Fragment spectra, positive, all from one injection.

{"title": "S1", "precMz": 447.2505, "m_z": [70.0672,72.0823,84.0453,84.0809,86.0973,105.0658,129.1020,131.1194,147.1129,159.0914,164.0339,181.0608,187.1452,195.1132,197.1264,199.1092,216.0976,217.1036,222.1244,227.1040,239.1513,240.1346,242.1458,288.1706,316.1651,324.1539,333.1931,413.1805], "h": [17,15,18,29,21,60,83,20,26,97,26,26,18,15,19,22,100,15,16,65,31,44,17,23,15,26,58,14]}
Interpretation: Fragments with one fitting formula: 159.0914 C10H11N2+, 147.1129 C6H15N2O2+, 129.1020 C6H13N2O+, 105.0658 C3H9N2O2+, 84.0809 C5H10N+. tR 3.5 min.

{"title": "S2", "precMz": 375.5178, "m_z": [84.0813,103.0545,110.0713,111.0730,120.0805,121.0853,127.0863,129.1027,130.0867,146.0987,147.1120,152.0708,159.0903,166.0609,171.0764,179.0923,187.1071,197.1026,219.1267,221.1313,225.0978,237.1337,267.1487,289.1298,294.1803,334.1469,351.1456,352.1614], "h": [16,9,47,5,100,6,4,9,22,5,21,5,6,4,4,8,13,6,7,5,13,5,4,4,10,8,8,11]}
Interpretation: Fragments with one fitting formula: 130.0867 C6H12NO2+, 129.1027 C6H13N2O+, 120.0805 C8H10N+, 110.0713 C5H8N3+, 103.0545 C8H7+, 84.0813 C5H10N+. tR 3.5 min.

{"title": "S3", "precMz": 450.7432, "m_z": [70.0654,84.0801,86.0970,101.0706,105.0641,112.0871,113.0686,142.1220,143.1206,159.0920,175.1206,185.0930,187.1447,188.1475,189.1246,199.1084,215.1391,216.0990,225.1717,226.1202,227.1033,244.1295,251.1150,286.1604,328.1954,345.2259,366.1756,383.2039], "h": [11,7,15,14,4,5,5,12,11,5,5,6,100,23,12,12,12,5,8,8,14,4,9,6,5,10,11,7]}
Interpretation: Fragments with one fitting formula: 101.0706 C4H9N2O+, 86.0970 C5H12N+, 70.0654 C4H8N+. tR 3.5 min.

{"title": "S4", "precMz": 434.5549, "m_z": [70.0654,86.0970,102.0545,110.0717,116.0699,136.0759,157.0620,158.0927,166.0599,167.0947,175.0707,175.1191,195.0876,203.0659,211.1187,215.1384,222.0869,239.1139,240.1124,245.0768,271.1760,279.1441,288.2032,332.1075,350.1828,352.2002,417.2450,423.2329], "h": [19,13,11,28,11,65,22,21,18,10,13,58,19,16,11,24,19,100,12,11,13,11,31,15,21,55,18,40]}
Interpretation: Fragments with one fitting formula: 158.0927 C6H12N3O2+, 136.0759 C8H10NO+, 110.0717 C5H8N3+, 86.0970 C5H12N+, 70.0654 C4H8N+. tR 3.5 min.

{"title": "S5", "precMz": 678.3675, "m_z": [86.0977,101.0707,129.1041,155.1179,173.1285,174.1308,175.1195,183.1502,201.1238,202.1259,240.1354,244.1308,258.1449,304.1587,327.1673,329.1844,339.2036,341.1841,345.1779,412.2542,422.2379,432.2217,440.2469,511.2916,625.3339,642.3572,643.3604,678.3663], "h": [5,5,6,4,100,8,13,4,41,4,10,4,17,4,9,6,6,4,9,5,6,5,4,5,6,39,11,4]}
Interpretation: Fragments with one fitting formula: 173.1285 C8H17N2O2+, 101.0707 C4H9N2O+. tR 3.5 min.

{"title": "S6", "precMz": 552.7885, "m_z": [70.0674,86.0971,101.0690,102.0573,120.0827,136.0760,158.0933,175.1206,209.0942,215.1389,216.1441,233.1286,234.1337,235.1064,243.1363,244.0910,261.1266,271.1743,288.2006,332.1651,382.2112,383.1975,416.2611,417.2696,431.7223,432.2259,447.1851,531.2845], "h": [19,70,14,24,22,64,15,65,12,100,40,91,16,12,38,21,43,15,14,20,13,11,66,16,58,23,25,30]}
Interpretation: Fragments with one fitting formula: 136.0760 C8H10NO+. tR 3.6 min.

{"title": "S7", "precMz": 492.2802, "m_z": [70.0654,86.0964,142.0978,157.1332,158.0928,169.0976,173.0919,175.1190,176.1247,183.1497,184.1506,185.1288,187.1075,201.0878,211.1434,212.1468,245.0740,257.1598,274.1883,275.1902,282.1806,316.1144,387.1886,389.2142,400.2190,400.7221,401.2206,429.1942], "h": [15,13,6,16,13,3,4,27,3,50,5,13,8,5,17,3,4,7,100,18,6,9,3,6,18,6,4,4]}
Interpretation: Fragments with one fitting formula: 158.0928 C6H12N3O2+, 142.0978 C6H12N3O+, 86.0964 C5H12N+, 70.0654 C4H8N+. tR 3.6 min.

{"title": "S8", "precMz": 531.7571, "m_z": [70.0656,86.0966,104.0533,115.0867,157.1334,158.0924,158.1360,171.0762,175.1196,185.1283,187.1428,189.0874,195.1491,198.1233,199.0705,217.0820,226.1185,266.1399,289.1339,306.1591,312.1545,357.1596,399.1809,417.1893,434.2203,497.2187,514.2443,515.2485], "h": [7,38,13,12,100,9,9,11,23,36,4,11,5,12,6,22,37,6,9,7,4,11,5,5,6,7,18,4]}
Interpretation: Fragments with one fitting formula: 171.0762 C7H11N2O3+, 158.0924 C6H12N3O2+, 157.1334 C8H17N2O+, 115.0867 C5H11N2O+, 86.0966 C5H12N+, 70.0656 C4H8N+. tR 3.6 min.

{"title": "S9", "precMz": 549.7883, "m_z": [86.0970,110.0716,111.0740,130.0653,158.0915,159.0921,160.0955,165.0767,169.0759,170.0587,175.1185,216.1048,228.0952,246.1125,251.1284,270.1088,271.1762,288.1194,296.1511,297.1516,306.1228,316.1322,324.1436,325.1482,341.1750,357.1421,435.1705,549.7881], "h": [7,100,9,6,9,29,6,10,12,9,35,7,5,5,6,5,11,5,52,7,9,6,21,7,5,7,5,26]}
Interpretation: Fragments with one fitting formula: 159.0921 C10H11N2+, 130.0653 C9H8N+, 110.0716 C5H8N3+, 86.0970 C5H12N+. tR 3.7 min.

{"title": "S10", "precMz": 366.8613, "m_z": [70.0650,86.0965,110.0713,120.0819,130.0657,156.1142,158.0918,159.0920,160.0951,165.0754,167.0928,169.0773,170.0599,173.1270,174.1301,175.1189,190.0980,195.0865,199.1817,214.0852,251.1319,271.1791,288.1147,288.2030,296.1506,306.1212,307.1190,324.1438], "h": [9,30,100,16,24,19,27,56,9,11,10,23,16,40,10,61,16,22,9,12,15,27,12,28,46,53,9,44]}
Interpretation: Fragments with one fitting formula: 159.0920 C10H11N2+, 130.0657 C9H8N+, 110.0713 C5H8N3+, 86.0965 C5H12N+, 70.0650 C4H8N+. tR 3.7 min.

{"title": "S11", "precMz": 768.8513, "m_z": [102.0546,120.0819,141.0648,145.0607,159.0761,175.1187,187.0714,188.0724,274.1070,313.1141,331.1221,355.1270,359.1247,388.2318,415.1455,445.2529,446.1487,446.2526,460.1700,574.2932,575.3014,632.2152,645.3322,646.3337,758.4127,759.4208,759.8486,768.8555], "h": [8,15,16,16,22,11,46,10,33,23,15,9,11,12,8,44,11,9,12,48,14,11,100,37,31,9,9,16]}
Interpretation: Fragments with one fitting formula: 159.0761 C6H11N2O3+, 145.0607 C5H9N2O3+, 102.0546 C4H8NO2+. tR 3.7 min.

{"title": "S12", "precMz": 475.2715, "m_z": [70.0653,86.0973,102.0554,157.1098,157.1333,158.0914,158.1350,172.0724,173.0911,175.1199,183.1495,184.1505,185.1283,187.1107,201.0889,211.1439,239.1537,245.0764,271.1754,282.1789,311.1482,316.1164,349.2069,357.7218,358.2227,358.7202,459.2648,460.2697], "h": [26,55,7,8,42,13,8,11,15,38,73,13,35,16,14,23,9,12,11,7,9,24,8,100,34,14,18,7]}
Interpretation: Fragments with one fitting formula: 157.1333 C8H17N2O+, 102.0554 C4H8NO2+, 70.0653 C4H8N+. tR 3.7 min.

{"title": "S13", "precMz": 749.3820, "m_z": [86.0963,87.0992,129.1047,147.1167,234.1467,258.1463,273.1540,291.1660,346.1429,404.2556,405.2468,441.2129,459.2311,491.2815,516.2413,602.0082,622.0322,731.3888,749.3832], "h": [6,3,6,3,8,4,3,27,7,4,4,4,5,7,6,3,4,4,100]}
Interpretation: Fragments with one fitting formula: 147.1167 C11H15+, 86.0963 C5H12N+. tR 3.8 min.

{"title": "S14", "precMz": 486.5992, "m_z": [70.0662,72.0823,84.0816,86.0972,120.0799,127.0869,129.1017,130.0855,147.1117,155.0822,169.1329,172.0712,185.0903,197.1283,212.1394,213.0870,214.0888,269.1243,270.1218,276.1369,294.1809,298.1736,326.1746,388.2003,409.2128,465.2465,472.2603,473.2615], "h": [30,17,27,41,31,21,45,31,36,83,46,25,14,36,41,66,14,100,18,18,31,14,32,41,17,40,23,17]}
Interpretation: Fragments with one fitting formula: 155.0822 C7H11N2O2+, 127.0869 C6H11N2O+. tR 3.8 min.

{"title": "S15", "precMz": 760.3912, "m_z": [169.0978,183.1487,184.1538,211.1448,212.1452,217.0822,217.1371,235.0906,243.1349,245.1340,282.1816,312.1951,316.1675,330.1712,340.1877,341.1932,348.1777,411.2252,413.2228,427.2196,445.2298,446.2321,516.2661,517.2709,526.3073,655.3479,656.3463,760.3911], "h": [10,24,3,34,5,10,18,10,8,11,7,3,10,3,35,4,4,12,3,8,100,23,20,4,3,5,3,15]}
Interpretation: Peaks explained: 445.2298 C19H33N4O8+, 211.1448 C11H19N2O2+. Ion C33H58N7O11S+, likely [M+H]+ of C33H57N7O11S; structure open. Estimated probability 0.75. tR 3.9 min.

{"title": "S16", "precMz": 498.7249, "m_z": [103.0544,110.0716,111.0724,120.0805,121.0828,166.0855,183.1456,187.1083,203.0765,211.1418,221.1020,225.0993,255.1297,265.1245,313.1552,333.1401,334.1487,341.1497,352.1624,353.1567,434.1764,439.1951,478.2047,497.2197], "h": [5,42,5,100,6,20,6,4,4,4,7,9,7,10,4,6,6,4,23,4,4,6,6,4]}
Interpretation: Fragments with one fitting formula: 120.0805 C8H10N+, 110.0716 C5H8N3+. tR 3.9 min.

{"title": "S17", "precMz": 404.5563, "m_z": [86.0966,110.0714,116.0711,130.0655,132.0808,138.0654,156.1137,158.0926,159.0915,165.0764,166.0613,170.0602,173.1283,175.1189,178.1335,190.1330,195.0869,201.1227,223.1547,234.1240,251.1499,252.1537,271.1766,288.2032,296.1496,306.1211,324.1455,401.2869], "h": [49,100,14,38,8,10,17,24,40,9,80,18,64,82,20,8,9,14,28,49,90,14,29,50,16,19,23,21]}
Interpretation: Fragments with one fitting formula: 159.0915 C10H11N2+, 158.0926 C6H12N3O2+, 156.1137 C7H14N3O+, 132.0808 C9H10N+, 130.0655 C9H8N+, 116.0711 C5H10NO2+, 110.0714 C5H8N3+, 86.0966 C5H12N+. tR 3.9 min.

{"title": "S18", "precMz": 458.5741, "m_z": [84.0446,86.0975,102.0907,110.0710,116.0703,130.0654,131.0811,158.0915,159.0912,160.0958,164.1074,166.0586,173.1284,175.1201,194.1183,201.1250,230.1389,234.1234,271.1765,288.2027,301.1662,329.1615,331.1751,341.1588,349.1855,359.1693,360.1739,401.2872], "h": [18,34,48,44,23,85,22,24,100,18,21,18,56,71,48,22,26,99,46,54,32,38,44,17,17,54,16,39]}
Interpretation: Fragments with one fitting formula: 173.1284 C8H17N2O2+, 164.1074 C10H14NO+, 131.0811 C5H11N2O2+, 130.0654 C9H8N+, 116.0703 C5H10NO2+, 110.0710 C5H8N3+, 84.0446 C4H6NO+. tR 3.9 min.

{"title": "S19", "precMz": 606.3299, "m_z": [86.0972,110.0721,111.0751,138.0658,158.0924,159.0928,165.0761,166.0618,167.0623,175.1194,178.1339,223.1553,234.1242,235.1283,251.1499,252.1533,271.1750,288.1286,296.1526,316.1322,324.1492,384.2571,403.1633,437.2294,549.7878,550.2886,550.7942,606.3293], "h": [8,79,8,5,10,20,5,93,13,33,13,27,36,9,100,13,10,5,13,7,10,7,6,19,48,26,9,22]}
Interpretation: Fragments with one fitting formula: 165.0761 C6H13O5+, 158.0924 C6H12N3O2+, 138.0658 C6H8N3O+. tR 3.9 min.

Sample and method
Source: Homo sapiens
Instrument: maXis
Sample: material: blood plasma
Dataset: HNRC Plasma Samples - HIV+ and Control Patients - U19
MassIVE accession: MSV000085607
